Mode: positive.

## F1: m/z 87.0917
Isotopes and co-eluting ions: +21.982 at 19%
**+++ (25-100%)** 87.092 [C4H11N2+ precursor]
**++ (5-25%)** 59.060 [C2H7N2+]
**+ (0-5%)** 52.018 / 63.973 / 70.065 [C4H8N+] / 85.076
Ion C4H11N2+, likely [M+H]+ of C4H10N2; structure open. Observed at 466 s. Energy setting: 35.
Structure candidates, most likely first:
  1-ethenyl-1-ethylhydrazine, C=CN(N)CC as [M+H]+ 0.03
  (3-methylaziridin-2-yl)methanamine, CC1NC1CN as [M+H]+ 0.03
  1-methylazetidin-1-ium-1-amine, C[N+]1(N)CCC1 as [M]+ 0.03
  2,3-dimethylaziridin-1-amine, CC1C(C)N1N as [M+H]+ 0.03
  other 0.88

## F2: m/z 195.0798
**+++ (25-100%)** 195.080 [C6H15N2O3S+ precursor]
**++ (5-25%)** 70.065 [C4H8N+] / 87.092 [C4H11N2+] / 89.060 [C4H9O2+] / 99.092 [C5H11N2+] / 152.038 [C4H10NO3S+]
**+ (0-5%)** 71.952 / 95.049 [C6H7O+] / 121.101 / 137.096
[M+H]+ of C6H14N2O3S; best candidate, uncertain: 2-piperazin-1-ylethanesulfonic acid, O=S(=O)(O)CCN1CCNCC1. The spectrum may be mixed. Observed at 468 s. Energy setting: 35.
Structure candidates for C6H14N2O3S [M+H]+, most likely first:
  2-piperazin-1-ylethanesulfonic acid, O=S(=O)(O)CCN1CCNCC1 0.60
  other 0.40

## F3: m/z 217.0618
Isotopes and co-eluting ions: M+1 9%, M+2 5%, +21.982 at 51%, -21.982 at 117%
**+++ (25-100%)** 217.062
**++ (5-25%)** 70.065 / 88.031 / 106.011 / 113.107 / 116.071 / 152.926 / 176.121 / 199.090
Composition C6H14N2NaO3S+; not identified further. Another ion of the same compound would help confirm this. Observed at 468 s. Energy setting: 35.

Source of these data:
Organism or sample type: Homo sapiens
Acquired on: Thermo Orbitrap Fusion Lumos Tribrid
Method: HILIC positive mode
Clinical group: leukemia
Material: pre-infusion CD19 CAR-T cells
This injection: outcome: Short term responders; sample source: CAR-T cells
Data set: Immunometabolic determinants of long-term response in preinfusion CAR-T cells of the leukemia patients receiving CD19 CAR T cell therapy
